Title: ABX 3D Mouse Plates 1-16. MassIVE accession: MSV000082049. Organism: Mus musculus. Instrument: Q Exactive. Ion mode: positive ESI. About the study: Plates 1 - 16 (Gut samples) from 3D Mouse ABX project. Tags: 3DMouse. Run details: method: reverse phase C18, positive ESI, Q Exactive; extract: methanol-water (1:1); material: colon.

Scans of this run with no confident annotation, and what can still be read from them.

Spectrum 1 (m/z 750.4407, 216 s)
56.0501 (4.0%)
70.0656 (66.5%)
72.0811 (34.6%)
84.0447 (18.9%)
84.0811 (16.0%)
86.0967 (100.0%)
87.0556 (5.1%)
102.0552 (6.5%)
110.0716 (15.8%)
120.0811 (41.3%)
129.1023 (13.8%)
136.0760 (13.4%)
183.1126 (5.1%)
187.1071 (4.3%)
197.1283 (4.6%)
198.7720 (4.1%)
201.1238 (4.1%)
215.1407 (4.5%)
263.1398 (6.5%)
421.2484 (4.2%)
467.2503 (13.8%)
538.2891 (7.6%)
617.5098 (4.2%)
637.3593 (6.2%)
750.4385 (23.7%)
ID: By mass alone: 136.0760 C8H10NO+, 120.0811 C8H10N+, 110.0716 C5H8N3+, 102.0552 C4H8NO2+, 87.0556 C3H7N2O+, 86.0967 C5H12N+, 84.0811 C5H10N+, 84.0447 C4H6NO+, 72.0811 C4H10N+, 70.0656 C4H8N+. Commonly read as 120.0811 (phenylalanine immonium), 110.0716 (histidine immonium), 86.0967 (leucine or isoleucine immonium), though other structures fit.

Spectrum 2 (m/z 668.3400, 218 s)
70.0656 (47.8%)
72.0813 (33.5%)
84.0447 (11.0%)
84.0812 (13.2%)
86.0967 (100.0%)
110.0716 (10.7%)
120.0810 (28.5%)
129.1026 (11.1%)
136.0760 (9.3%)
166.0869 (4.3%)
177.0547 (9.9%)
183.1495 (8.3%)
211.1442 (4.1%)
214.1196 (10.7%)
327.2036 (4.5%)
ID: By mass alone: 136.0760 C8H10NO+, 120.0810 C8H10N+, 110.0716 C5H8N3+, 86.0967 C5H12N+, 84.0812 C5H10N+, 84.0447 C4H6NO+, 72.0813 C4H10N+, 70.0656 C4H8N+. Commonly read as 120.0810 (phenylalanine immonium), 86.0967 (leucine or isoleucine immonium), 70.0656 (proline immonium), though other structures fit.

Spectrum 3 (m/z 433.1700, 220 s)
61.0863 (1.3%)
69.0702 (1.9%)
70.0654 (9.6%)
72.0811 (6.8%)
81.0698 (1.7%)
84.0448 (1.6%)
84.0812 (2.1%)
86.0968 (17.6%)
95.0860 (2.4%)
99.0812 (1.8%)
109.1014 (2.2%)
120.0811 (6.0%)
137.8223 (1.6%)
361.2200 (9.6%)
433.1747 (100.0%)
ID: By mass alone: 120.0811 C8H10N+, 109.1014 C8H13+, 99.0812 C6H11O+, 95.0860 C7H11+, 86.0968 C5H12N+, 84.0812 C5H10N+, 84.0448 C4H6NO+, 81.0698 C6H9+, 72.0811 C4H10N+, 70.0654 C4H8N+, 69.0702 C5H9+. Commonly read as 120.0811 (phenylalanine immonium), 86.0968 (leucine or isoleucine immonium), 70.0654 (proline immonium), though other structures fit.

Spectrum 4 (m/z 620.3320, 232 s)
56.0501 (4.4%) "C3H6N+"
70.0655 (36.0%) "C4H8N+"
72.0812 (27.0%) "C4H10N+"
74.0606 (4.0%) "C3H8NO+"
84.0448 (10.1%) "C4H6NO+"
84.0812 (9.5%) "C5H10N+"
86.0967 (80.1%) "C5H12N+"
107.0494 (14.2%) "C7H7O+"
110.0715 (15.8%) "C5H8N3+"
120.0811 (31.4%) "C8H10N+"
129.1029 (8.6%)
136.0763 (4.9%) "C8H10NO+"
137.0603 (10.1%) "C8H9O2+"
149.0598 (4.5%) "C9H9O2+"
199.1807 (8.6%) "C11H23N2O+"
201.1236 (5.2%) "C9H17N2O3+"
206.1181 (100.0%) "C12H16NO2+"
235.1100 (4.7%)
250.1078 (10.4%) "C13H16NO4+"
277.1917 (33.8%) "C16H25N2O2+"
454.2707 (38.0%) "C26H36N3O4+"
472.2802 (9.6%) "C26H38N3O5+"
ID: Best ion formula, uncertain: C35H46N3O7+. This scan alone may not settle the call. (p = 0.69)

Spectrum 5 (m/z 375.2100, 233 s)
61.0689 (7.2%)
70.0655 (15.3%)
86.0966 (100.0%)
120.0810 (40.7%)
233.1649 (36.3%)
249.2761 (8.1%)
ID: Ranked ion formulas (unconfirmed): C21H31N2O2S+ 0.63. Top candidate: [M+H]+ of C21H30N2O2S. Under C21H31N2O2S+: fragment formulas: 233.1649 C14H21N2O+, 120.0810 C8H10N+, 86.0966 C5H12N+, 70.0655 C4H8N+.

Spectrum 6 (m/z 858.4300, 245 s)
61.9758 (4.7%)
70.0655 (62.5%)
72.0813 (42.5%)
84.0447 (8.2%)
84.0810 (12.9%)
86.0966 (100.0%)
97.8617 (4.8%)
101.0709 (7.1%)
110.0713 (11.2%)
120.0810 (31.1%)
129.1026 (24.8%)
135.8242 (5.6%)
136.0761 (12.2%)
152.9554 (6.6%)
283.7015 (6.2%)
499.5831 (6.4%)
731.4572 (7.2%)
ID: By mass alone: 136.0761 C8H10NO+, 120.0810 C8H10N+, 110.0713 C5H8N3+, 101.0709 C4H9N2O+, 86.0966 C5H12N+, 84.0810 C5H10N+, 84.0447 C4H6NO+, 72.0813 C4H10N+, 70.0655 C4H8N+. Commonly read as 120.0810 (phenylalanine immonium), 86.0966 (leucine or isoleucine immonium), 70.0655 (proline immonium), though other structures fit.

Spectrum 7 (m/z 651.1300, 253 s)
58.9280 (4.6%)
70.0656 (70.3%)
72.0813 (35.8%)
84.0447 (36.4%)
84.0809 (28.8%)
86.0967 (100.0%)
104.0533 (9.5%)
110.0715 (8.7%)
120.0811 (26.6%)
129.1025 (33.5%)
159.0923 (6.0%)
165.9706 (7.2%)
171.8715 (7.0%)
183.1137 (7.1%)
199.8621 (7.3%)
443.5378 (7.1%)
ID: By mass alone: 159.0923 C10H11N2+, 120.0811 C8H10N+, 110.0715 C5H8N3+, 86.0967 C5H12N+, 84.0809 C5H10N+, 84.0447 C4H6NO+, 72.0813 C4H10N+, 70.0656 C4H8N+. Commonly read as 120.0811 (phenylalanine immonium), 86.0967 (leucine or isoleucine immonium), 84.0809 (lysine or pipecolate immonium), though other structures fit.

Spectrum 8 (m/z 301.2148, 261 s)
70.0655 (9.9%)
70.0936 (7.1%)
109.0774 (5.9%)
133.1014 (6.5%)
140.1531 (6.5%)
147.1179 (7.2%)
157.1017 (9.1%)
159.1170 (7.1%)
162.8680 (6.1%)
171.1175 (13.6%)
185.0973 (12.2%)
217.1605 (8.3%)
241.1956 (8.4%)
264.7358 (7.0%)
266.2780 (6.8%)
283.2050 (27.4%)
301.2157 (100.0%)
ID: Neutral losses: H2O to 283.2050. By mass alone: 159.1170 C12H15+, 157.1017 C12H13+, 133.1014 C10H13+, 70.0655 C4H8N+. Commonly read as 70.0655 (proline immonium), though other structures fit.

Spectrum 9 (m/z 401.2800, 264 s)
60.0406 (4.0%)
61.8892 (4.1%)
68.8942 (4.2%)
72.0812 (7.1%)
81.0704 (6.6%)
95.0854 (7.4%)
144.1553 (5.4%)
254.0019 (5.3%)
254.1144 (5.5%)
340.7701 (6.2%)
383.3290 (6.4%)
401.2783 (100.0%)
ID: Ion C24H37N2O3+, likely [M+H]+ of C24H36N2O3; structure open.

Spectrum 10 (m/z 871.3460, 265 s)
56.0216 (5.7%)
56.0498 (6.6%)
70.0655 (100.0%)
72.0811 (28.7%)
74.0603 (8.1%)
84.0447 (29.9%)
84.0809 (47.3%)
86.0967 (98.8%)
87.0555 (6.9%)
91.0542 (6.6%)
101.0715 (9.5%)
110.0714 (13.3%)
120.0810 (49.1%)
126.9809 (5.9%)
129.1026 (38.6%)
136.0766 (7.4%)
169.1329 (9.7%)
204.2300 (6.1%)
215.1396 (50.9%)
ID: By mass alone: 136.0766 C8H10NO+, 120.0810 C8H10N+, 110.0714 C5H8N3+, 101.0715 C4H9N2O+, 91.0542 C7H7+, 87.0555 C3H7N2O+, 86.0967 C5H12N+, 84.0809 C5H10N+, 84.0447 C4H6NO+, 74.0603 C3H8NO+, 72.0811 C4H10N+, 70.0655 C4H8N+, 56.0498 C3H6N+. Commonly read as 120.0810 (phenylalanine immonium), 86.0967 (leucine or isoleucine immonium), 84.0809 (lysine or pipecolate immonium), though other structures fit.

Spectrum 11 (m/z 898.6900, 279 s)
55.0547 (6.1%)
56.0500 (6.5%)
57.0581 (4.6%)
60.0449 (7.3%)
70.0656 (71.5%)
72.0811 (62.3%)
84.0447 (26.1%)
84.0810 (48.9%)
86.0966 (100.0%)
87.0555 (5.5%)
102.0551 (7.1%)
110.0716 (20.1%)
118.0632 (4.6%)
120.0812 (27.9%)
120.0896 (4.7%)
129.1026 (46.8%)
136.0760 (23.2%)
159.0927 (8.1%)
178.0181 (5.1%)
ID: By mass alone: 136.0760 C8H10NO+, 120.0812 C8H10N+, 110.0716 C5H8N3+, 102.0551 C4H8NO2+, 87.0555 C3H7N2O+, 86.0966 C5H12N+, 84.0810 C5H10N+, 84.0447 C4H6NO+, 72.0811 C4H10N+, 70.0656 C4H8N+, 60.0449 C2H6NO+, 56.0500 C3H6N+, 55.0547 C4H7+. Commonly read as 136.0760 (tyrosine immonium), 120.0812 (phenylalanine immonium), 110.0716 (histidine immonium), though other structures fit.

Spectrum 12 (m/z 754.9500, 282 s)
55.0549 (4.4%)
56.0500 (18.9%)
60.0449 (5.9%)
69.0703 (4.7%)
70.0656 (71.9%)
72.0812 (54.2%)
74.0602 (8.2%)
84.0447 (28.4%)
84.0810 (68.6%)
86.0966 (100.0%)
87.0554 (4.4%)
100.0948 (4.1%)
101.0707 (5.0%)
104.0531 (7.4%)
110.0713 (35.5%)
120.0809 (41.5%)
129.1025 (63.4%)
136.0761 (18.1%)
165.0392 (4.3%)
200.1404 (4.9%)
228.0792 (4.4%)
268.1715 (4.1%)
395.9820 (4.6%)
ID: By mass alone: 136.0761 C8H10NO+, 120.0809 C8H10N+, 110.0713 C5H8N3+, 86.0966 C5H12N+, 84.0810 C5H10N+, 84.0447 C4H6NO+, 74.0602 C3H8NO+, 72.0812 C4H10N+, 70.0656 C4H8N+, 60.0449 C2H6NO+, 56.0500 C3H6N+. Commonly read as 136.0761 (tyrosine immonium), 120.0809 (phenylalanine immonium), 110.0713 (histidine immonium), though other structures fit.

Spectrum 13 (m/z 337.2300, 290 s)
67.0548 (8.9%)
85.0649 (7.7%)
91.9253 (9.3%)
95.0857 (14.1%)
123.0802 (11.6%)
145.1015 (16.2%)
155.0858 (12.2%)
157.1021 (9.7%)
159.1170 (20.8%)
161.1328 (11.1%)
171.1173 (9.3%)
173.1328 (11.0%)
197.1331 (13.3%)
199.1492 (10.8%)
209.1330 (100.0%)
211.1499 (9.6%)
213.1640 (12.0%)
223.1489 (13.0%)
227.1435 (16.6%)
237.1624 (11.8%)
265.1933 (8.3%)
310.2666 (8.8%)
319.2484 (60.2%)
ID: By mass alone: 173.1328 C13H17+, 161.1328 C12H17+, 159.1170 C12H15+, 157.1021 C12H13+, 145.1015 C11H13+, 95.0857 C7H11+, 85.0649 C5H9O+, 67.0548 C5H7+.

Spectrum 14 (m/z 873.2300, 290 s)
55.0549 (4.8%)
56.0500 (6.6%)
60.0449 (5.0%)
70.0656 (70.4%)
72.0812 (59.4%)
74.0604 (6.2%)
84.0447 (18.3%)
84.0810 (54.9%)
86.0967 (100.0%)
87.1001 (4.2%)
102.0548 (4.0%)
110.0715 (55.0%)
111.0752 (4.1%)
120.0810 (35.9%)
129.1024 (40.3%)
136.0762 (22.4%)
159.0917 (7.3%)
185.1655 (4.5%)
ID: By mass alone: 159.0917 C10H11N2+, 136.0762 C8H10NO+, 120.0810 C8H10N+, 110.0715 C5H8N3+, 86.0967 C5H12N+, 84.0810 C5H10N+, 84.0447 C4H6NO+, 74.0604 C3H8NO+, 72.0812 C4H10N+, 70.0656 C4H8N+, 56.0500 C3H6N+. Commonly read as 136.0762 (tyrosine immonium), 120.0810 (phenylalanine immonium), 110.0715 (histidine immonium), though other structures fit.

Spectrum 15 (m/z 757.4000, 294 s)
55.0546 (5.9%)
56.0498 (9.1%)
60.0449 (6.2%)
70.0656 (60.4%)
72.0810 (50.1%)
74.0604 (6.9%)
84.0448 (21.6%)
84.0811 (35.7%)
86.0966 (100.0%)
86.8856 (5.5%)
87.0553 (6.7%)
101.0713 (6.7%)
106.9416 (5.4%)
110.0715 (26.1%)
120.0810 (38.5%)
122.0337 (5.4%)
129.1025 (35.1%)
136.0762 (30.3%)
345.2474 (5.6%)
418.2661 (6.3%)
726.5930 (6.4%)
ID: By mass alone: 136.0762 C8H10NO+, 120.0810 C8H10N+, 110.0715 C5H8N3+, 101.0713 C4H9N2O+, 87.0553 C3H7N2O+, 86.0966 C5H12N+, 84.0811 C5H10N+, 84.0448 C4H6NO+, 74.0604 C3H8NO+, 72.0810 C4H10N+, 70.0656 C4H8N+, 60.0449 C2H6NO+, 56.0498 C3H6N+, 55.0546 C4H7+. Commonly read as 136.0762 (tyrosine immonium), 120.0810 (phenylalanine immonium), 110.0715 (histidine immonium), though other structures fit.

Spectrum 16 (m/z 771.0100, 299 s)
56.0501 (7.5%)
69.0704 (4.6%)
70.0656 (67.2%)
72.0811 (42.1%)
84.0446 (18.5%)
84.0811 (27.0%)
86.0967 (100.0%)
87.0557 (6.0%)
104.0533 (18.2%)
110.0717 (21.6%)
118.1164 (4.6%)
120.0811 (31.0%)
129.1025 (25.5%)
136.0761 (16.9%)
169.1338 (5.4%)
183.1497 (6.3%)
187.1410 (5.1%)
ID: By mass alone: 169.1338 C9H17N2O+, 136.0761 C8H10NO+, 120.0811 C8H10N+, 87.0557 C3H7N2O+, 86.0967 C5H12N+, 84.0811 C5H10N+, 84.0446 C4H6NO+, 72.0811 C4H10N+, 70.0656 C4H8N+, 56.0501 C3H6N+. Commonly read as 136.0761 (tyrosine immonium), 120.0811 (phenylalanine immonium), 86.0967 (leucine or isoleucine immonium), though other structures fit.
